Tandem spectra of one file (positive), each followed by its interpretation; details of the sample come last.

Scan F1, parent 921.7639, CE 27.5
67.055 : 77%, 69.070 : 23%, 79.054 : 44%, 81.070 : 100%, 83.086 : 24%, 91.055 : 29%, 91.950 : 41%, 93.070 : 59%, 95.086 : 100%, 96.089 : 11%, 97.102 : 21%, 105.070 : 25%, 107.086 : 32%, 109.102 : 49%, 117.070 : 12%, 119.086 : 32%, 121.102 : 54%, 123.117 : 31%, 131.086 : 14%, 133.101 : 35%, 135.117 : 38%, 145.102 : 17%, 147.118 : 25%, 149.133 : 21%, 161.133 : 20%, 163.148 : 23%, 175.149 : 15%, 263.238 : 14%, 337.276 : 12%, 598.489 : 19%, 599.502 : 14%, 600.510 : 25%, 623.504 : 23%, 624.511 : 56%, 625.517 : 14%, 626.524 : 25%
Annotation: Fragments with one fitting formula: 161.133 C12H17+, 149.133 C11H17+, 147.118 C11H15+, 145.102 C11H13+, 135.117 C10H15+, 133.101 C10H13+, 131.086 C10H11+, 123.117 C9H15+, 121.102 C9H13+, 119.086 C9H11+, 117.070 C9H9+, 109.102 C8H13+, 107.086 C8H11+, 105.070 C8H9+, 97.102 C7H13+, 95.086 C7H11+, 93.070 C7H9+, 91.055 C7H7+, 83.086 C6H11+, 81.070 C6H9+, 79.054 C6H7+, 69.070 C5H9+, 67.055 C5H7+. tR 1170 s.

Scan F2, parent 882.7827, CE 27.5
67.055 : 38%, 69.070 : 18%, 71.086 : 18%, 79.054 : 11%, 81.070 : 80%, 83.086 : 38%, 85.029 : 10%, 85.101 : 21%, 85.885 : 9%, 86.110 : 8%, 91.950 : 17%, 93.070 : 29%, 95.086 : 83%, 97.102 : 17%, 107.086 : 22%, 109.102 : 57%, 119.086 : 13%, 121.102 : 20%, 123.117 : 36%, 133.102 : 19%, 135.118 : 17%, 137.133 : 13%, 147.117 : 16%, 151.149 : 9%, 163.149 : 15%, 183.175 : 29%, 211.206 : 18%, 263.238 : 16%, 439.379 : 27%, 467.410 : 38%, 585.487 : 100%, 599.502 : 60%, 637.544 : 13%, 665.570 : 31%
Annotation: Ion C53H104NO8+, likely [M+NH4]+ of C53H100O8; structure open. This scan alone may not settle the call. tR 1171 s.
Assigned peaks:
  67.055 C5H7+
  69.070 C5H9+
  71.086 C5H11+
  79.054 C6H7+
  81.070 C6H9+
  83.086 C6H11+
  85.029 C4H5O2+
  85.101 C6H13+
  93.070 C7H9+
  95.086 C7H11+
  97.102 C7H13+
  107.086 C8H11+
  109.102 C8H13+
  119.086 C9H11+
  121.102 C9H13+
  123.117 C9H15+
  133.102 C10H13+
  135.118 C10H15+
  137.133 C10H17+
  147.117 C11H15+
  151.149 C11H19+
  163.149 C12H19+
  183.175 C12H23O+
  211.206 C14H27O+
  263.238 C18H31O+
  439.379 C27H51O4+
  467.410 C29H55O4+
  637.544 C39H73O6+
  665.570 C41H77O6+
Structure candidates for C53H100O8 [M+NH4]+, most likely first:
  CCCCCCCCCCCC(=O)OCC(COC(=O)CCCCCCCCCCC)(COC(=O)CCCCCCCCCCC)COC(=O)CCCCCCCCCCC, p=20%
  CCCCCCCCCC(C)C(=O)OCC(COC(=O)C(C)CCCCCCCCC)(COC(=O)C(C)CCCCCCCCC)COC(=O)C(C)CCCCCCCCC, p=4%
  none of these, p=76%

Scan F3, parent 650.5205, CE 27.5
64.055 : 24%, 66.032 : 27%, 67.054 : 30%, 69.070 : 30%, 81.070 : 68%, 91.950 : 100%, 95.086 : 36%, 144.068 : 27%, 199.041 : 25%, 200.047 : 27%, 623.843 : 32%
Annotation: Ion formula probably C43H69O4+. What was isolated is the M+1 isotope of that ion. tR 1174 s.

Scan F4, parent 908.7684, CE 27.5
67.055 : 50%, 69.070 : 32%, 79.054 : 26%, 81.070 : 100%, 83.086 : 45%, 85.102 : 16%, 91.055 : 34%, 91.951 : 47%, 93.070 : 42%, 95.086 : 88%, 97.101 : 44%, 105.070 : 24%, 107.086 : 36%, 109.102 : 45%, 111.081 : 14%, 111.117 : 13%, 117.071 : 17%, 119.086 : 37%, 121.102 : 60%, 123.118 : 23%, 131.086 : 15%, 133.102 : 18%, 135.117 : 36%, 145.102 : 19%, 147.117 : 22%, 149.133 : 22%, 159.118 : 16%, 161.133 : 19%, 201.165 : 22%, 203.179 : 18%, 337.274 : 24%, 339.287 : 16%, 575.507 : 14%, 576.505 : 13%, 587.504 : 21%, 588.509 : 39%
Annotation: Ion C58H102NO6+, likely [M+NH4]+ of C58H98O6; structure open. Likely class: Glycerolipids. This scan alone may not settle the call. tR 1201 s.
Assigned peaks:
  67.055 C5H7+
  69.070 C5H9+
  79.054 C6H7+
  81.070 C6H9+
  83.086 C6H11+
  85.102 C6H13+
  91.055 C7H7+
  93.070 C7H9+
  95.086 C7H11+
  97.101 C7H13+
  105.070 C8H9+
  107.086 C8H11+
  109.102 C8H13+
  111.081 C7H11O+
  111.117 C8H15+
  117.071 C9H9+
  119.086 C9H11+
  121.102 C9H13+
  123.118 C9H15+
  131.086 C10H11+
  133.102 C10H13+
  135.117 C10H15+
  145.102 C11H13+
  147.117 C11H15+
  149.133 C11H17+
  159.118 C12H15+
  161.133 C12H17+
  201.165 C15H21+
  203.179 C15H23+
  337.274 C21H37O3+
  575.507 C37H67O4+
  576.505 C36H66NO4+
  587.504 C38H67O4+

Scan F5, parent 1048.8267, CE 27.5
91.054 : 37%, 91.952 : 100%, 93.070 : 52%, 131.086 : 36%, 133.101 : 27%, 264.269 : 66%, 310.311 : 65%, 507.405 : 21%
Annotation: The ion is C69H110NO6+. This scan alone may not settle the call. tR 1209 s.
Assigned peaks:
  91.054 C7H7+
  93.070 C7H9+
  131.086 C10H11+
  133.101 C10H13+
  264.269 C18H34N+
  310.311 C20H40NO+
  507.405 C31H55O5+

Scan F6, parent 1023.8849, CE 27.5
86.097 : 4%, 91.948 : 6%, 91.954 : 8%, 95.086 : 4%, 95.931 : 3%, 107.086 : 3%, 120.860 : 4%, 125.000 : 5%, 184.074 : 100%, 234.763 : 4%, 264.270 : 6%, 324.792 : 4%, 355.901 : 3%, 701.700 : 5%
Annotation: [M+H]+ of C61H119N2O7P; a weak lead is CCCCCCCCC=CCCCCCC(=O)NC(COP(=O)([O-])OCC[N+](C)(C)C)C(C=CCCCCCCCCCCC)OC(=O)CCCCCCCCCCCCCCCCCCCCCCC or something close to it. tR 1212 s.
Assigned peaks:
  86.097 C5H12N+
  95.086 C7H11+
  184.074 C5H15NO4P+
  264.270 C18H34N+
  701.700 C44H94O3P+

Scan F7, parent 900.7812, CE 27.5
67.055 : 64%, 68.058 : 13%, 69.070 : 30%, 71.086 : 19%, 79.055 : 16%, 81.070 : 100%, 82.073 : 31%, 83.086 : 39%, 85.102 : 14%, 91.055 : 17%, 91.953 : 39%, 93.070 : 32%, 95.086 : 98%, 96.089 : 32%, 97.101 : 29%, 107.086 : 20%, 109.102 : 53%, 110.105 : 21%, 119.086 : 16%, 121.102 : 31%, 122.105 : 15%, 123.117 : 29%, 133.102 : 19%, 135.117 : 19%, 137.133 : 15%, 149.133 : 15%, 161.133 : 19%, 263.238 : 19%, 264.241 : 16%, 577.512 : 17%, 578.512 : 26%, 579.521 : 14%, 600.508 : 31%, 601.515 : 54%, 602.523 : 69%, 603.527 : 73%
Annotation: Ion formula probably C57H104NO6+. What was isolated is the M+2 isotope of that ion. tR 1217 s.

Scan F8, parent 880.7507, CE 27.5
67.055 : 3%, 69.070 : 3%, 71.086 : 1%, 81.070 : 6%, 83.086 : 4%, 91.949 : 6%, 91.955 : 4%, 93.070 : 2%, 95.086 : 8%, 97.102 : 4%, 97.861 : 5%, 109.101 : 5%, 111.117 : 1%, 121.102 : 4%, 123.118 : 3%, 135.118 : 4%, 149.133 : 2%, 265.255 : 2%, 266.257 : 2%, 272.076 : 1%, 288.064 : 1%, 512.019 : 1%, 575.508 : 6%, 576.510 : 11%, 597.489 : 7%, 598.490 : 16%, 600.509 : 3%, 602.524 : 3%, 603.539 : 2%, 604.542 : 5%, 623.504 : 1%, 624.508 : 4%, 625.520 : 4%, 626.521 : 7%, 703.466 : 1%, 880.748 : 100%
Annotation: Ion formula probably C55H100NaO6+. tR 1242 s.

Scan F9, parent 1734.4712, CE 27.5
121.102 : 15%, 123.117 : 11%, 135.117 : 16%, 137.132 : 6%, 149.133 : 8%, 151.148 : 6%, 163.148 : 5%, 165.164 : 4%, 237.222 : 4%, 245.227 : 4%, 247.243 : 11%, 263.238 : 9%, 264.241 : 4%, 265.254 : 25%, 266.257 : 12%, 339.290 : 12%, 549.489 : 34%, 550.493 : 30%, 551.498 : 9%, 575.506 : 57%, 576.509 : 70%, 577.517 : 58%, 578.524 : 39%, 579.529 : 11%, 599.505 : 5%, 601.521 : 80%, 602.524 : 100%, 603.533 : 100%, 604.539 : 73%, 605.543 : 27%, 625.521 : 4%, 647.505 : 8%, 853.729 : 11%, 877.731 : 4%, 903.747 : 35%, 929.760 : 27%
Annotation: Ion formula probably C112H197O12+. This ion alone may not settle the call. Some main peaks are unassigned, so the spectrum may be mixed. tR 1242 s.

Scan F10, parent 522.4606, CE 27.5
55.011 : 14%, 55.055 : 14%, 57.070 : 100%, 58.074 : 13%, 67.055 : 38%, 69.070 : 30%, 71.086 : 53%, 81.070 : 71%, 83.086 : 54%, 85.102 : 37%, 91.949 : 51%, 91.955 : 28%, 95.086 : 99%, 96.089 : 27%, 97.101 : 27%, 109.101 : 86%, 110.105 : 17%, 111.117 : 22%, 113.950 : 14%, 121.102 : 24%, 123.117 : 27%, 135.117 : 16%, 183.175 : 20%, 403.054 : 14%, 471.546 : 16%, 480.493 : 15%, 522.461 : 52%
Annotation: Ion formula probably C33H61O4+. tR 1245 s.

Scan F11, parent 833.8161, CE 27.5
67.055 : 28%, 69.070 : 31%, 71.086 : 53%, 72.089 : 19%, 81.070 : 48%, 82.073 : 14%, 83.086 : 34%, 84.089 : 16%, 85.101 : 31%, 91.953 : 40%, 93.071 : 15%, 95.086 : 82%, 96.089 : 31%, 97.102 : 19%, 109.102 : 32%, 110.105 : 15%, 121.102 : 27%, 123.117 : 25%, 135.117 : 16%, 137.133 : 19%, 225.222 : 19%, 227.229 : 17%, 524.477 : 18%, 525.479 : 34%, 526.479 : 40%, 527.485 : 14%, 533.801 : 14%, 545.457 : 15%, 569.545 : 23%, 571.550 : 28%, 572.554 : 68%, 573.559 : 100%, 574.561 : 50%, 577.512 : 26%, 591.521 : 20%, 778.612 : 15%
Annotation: Fragments with one fitting formula: 137.133 C10H17+, 135.117 C10H15+, 121.102 C9H13+, 109.102 C8H13+, 97.102 C7H13+, 95.086 C7H11+, 93.071 C7H9+, 85.101 C6H13+, 83.086 C6H11+, 81.070 C6H9+, 71.086 C5H11+, 69.070 C5H9+, 67.055 C5H7+. The spectrum may be mixed. tR 1245 s.

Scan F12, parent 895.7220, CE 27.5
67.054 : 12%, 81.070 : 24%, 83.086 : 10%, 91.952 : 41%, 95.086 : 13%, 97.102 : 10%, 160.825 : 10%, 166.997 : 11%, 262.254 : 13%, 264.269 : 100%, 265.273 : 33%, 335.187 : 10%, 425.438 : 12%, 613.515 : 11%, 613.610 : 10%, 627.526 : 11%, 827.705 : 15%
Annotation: Ion formula probably C55H100KO6+. This ion alone may not settle the call. tR 1253 s.

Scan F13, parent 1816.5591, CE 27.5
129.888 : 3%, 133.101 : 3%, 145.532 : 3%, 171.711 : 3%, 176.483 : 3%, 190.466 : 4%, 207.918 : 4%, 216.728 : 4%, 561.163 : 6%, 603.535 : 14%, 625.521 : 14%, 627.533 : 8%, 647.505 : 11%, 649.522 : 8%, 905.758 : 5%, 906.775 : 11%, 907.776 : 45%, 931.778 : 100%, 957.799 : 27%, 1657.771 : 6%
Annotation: The ion is C116H208NaO12+. This ion alone may not settle the call. Some main peaks are unassigned, so the spectrum may be mixed. tR 1260 s.

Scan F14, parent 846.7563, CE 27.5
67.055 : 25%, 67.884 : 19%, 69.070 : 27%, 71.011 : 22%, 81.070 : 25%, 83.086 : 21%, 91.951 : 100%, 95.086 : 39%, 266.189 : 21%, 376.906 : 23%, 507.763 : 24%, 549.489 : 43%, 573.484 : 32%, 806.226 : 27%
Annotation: The ion is C53H100NO6+. This scan alone may not settle the call. tR 1261 s.

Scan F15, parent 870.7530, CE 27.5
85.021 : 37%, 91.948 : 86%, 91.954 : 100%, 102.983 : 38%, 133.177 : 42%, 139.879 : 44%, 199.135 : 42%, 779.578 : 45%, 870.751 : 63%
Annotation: The ion is C53H101NNaO6+. This ion alone may not settle the call. Some main peaks are unassigned, so the spectrum may be mixed. tR 1261 s.

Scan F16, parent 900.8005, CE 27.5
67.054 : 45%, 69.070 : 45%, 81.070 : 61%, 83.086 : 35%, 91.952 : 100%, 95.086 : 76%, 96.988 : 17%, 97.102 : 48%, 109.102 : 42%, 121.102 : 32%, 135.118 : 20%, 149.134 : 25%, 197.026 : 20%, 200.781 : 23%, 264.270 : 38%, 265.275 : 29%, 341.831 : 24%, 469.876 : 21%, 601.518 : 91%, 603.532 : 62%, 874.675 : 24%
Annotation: The ion is C57H106NO6+. tR 1288 s.
Assigned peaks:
  67.054 C5H7+
  69.070 C5H9+
  81.070 C6H9+
  83.086 C6H11+
  95.086 C7H11+
  97.102 C7H13+
  109.102 C8H13+
  121.102 C9H13+
  135.118 C10H15+
  149.134 C11H17+
  264.270 C18H34N+
  601.518 C39H69O4+
  603.532 C39H71O4+

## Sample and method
Mass spectrometer: Thermo Q Exactive Orbitrap
Study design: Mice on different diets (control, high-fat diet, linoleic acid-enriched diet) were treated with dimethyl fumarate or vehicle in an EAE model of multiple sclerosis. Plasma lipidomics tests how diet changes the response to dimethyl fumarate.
Sample: run type: pooled QC; chromatography: Reversed phase; Thermo Acclaim C30 (150 x 2.1mm,3um); material: Blood (plasma)
Project: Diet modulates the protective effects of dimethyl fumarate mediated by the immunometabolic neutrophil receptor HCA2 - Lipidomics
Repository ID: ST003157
